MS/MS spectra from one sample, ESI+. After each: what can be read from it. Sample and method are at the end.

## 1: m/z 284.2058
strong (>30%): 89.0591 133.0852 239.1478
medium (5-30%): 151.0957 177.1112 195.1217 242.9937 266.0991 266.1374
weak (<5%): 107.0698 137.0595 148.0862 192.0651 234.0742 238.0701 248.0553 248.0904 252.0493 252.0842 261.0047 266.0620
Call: Tentatively 3,6,9,12,15-Pentaoxaheptadecan-1-ol, CCOCCOCCOCCOCCOCCO (C12H26O6, [M+NH4]+). Estimated probability 0.52. It comes off at 2.1 min.
Candidates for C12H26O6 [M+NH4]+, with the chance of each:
- 52% 3,6,9,12,15-Pentaoxaheptadecan-1-ol, CCOCCOCCOCCOCCOCCO
- 48% other
Fragment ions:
- 239.1478 C10H23O6+
- 195.1217 C8H19O5+
- 151.0957 C6H15O4+
- 133.0852 C6H13O3+
- 89.0591 C4H9O2+

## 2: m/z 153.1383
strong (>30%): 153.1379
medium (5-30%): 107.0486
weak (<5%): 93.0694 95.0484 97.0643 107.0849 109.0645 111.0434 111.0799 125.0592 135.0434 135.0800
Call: Ion formula probably C9H17N2+. A better scan would help confirm this. It comes off at 2.1 min.

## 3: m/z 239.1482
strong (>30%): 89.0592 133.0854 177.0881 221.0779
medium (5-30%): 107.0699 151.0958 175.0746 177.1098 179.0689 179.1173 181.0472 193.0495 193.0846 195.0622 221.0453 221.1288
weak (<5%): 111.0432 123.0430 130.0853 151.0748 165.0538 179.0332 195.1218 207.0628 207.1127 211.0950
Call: Ion formula probably C10H23O6+. Possibly formed in the source. It comes off at 2.3 min.

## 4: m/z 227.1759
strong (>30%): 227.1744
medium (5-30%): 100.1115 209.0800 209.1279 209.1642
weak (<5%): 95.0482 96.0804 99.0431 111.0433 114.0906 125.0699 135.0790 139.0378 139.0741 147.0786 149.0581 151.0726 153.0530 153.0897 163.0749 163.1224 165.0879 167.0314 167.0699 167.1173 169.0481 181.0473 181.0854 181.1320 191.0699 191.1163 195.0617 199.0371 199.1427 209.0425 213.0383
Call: Likely formula C12H22N2O2 ([M+H]+, ion C12H23N2O2+). Estimated probability 0.73. It comes off at 2.3 min.
Fragment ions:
- 227.1744 precursor
- 209.1642 C12H21N2O+
- 199.1427 C10H19N2O2+
- 181.1320 C10H17N2O+
- 167.1173 C9H15N2O+
- 163.1224 C10H15N2+
- 153.0897 C9H13O2+
- 139.0741 C8H11O2+
- 135.0790 C9H11O+
- 125.0699 C6H9N2O+
- 114.0906 C6H12NO+
- 111.0433 C6H7O2+
- 100.1115 C6H14N+
- 99.0431 C5H7O2+
- 96.0804 C6H10N+
- 95.0482 C6H7O+

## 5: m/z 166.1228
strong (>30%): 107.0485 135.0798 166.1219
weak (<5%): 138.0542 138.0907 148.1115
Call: Mass differences fit CH5N to 135.0798, C3H9N to 107.0485. By mass alone: 135.0798 C9H11O+, 107.0485 C7H7O+. It comes off at 2.3 min.

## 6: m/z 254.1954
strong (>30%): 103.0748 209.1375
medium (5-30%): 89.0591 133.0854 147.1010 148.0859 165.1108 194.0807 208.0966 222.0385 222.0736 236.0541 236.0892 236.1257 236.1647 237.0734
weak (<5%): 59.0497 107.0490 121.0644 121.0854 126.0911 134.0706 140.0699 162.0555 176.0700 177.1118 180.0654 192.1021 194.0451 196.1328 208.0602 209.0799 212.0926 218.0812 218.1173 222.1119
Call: Likely formula C11H24O5 ([M+NH4]+, ion C11H28NO5+). Estimated probability 0.81. It comes off at 2.4 min.
Candidates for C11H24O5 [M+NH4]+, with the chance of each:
- 15% 1-[2-[2-(2-ethoxyethoxy)ethoxy]ethoxy]-2-methoxyethane, CCOCCOCCOCCOCCOC
- 85% other
Fragment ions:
- 209.1375 C9H21O5+
- 177.1118 C8H17O4+
- 165.1108 C7H17O4+
- 133.0854 C6H13O3+
- 103.0748 C5H11O2+
- 89.0591 C4H9O2+
- 59.0497 C3H7O+

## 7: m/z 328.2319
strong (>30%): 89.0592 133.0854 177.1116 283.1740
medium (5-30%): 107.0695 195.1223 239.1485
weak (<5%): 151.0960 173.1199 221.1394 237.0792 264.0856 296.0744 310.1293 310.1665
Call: Likely formula C14H30O7 ([M+NH4]+, ion C14H34NO7+). Class: Organooxygen compounds. Estimated probability 0.89. It comes off at 2.4 min.
Candidates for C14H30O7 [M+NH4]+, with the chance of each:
- 61% CCOCCOCCOCCOCCOCCOCCO
- 39% other
Fragment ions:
- 283.1740 C12H27O7+
- 239.1485 C10H23O6+
- 195.1223 C8H19O5+
- 177.1116 C8H17O4+
- 151.0960 C6H15O4+
- 133.0854 C6H13O3+
- 107.0695 C4H11O3+
- 89.0592 C4H9O2+

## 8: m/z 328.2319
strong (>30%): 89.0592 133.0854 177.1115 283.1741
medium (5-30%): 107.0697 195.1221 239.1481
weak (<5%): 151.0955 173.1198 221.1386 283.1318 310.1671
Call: Likely formula C14H30O7 ([M+NH4]+, ion C14H34NO7+). Estimated probability 0.90. It comes off at 2.5 min.
Candidates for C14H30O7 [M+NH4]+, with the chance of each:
- 61% CCOCCOCCOCCOCCOCCOCCO
- 39% other
Fragment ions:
- 283.1741 C12H27O7+
- 239.1481 C10H23O6+
- 195.1221 C8H19O5+
- 177.1115 C8H17O4+
- 151.0955 C6H15O4+
- 133.0854 C6H13O3+
- 107.0697 C4H11O3+
- 89.0592 C4H9O2+

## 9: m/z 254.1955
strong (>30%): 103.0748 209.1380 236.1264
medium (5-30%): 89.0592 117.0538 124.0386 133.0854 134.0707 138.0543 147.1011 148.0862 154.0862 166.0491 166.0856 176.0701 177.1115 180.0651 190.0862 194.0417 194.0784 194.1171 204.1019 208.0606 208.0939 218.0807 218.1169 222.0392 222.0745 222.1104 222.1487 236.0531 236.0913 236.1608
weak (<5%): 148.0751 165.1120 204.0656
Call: Likely formula C11H24O5 ([M+NH4]+, ion C11H28NO5+). A better scan would help confirm this. Estimated probability 0.71. It comes off at 2.6 min.
Candidates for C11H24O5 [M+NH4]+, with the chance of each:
- 13% 1-[2-[2-(2-ethoxyethoxy)ethoxy]ethoxy]-2-methoxyethane, CCOCCOCCOCCOCCOC
- 87% other
Fragment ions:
- 209.1380 C9H21O5+
- 177.1115 C8H17O4+
- 165.1120 C7H17O4+
- 133.0854 C6H13O3+
- 117.0538 C5H9O3+
- 103.0748 C5H11O2+
- 89.0592 C4H9O2+

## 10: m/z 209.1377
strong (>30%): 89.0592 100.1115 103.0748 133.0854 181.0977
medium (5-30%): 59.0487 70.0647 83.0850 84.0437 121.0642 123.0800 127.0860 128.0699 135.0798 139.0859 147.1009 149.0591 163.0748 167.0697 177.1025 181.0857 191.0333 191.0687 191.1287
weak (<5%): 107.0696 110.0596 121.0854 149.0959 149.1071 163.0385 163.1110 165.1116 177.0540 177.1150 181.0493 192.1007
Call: By mass alone: 147.1009 C7H15O3+, 139.0859 C7H11N2O+, 133.0854 C6H13O3+, 127.0860 C6H11N2O+, 103.0748 C5H11O2+, 100.1115 C6H14N+, 89.0592 C4H9O2+, 84.0437 C4H6NO+, 70.0647 C4H8N+, 59.0487 C3H7O+. It comes off at 2.6 min.

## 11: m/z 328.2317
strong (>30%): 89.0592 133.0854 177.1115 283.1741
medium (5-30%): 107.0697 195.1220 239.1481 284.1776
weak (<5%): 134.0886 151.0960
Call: Likely formula C14H30O7 ([M+NH4]+, ion C14H34NO7+). Estimated probability 0.90. It comes off at 2.6 min.
Candidates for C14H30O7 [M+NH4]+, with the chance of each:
- 61% CCOCCOCCOCCOCCOCCOCCO
- 39% other
Fragment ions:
- 283.1741 C12H27O7+
- 239.1481 C10H23O6+
- 195.1220 C8H19O5+
- 177.1115 C8H17O4+
- 151.0960 C6H15O4+
- 133.0854 C6H13O3+
- 107.0697 C4H11O3+
- 89.0592 C4H9O2+

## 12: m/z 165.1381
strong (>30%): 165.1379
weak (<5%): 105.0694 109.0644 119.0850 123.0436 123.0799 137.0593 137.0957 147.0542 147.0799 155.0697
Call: By mass alone: 119.0850 C9H11+, 105.0694 C8H9+. It comes off at 2.6 min.

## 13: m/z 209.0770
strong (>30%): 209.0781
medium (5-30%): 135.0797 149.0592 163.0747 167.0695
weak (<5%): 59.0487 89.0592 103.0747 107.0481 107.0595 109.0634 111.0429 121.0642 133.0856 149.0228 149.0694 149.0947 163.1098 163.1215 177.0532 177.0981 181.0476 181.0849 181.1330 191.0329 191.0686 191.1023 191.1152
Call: By mass alone: 167.0695 C9H11O3+, 133.0856 C6H13O3+, 107.0595 C6H7N2+, 103.0747 C5H11O2+, 89.0592 C4H9O2+, 59.0487 C3H7O+. It comes off at 2.7 min.

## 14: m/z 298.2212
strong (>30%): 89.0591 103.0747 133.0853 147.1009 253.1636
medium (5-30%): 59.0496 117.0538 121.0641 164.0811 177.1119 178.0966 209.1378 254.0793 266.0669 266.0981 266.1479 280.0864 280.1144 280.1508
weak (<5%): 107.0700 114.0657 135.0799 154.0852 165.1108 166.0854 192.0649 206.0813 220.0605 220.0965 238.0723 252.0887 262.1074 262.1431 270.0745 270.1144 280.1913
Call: Likely formula C13H28O6 ([M+NH4]+, ion C13H32NO6+). Class: Organooxygen compounds. Estimated probability 0.89. It comes off at 3.0 min.
Fragment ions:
- 253.1636 C11H25O6+
- 209.1378 C9H21O5+
- 165.1108 C7H17O4+
- 147.1009 C7H15O3+
- 135.0799 C9H11O+
- 133.0853 C6H13O3+
- 121.0641 C8H9O+
- 117.0538 C5H9O3+
- 103.0747 C5H11O2+
- 89.0591 C4H9O2+
- 59.0496 C3H7O+

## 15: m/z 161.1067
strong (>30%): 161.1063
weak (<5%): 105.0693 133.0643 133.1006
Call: Likely formula C10H12N2 ([M+H]+, ion C10H13N2+). It comes off at 3.0 min.

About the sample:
Source given for the study: environmental samples
Mass spectrometer: LTQ Orbitrap Elite
Latitude and longitude as deposited: 32.54 N, 117.12 W
Setting: coastal air
Method: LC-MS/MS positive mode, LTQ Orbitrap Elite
Material: aerosol
Site: Border Field
Data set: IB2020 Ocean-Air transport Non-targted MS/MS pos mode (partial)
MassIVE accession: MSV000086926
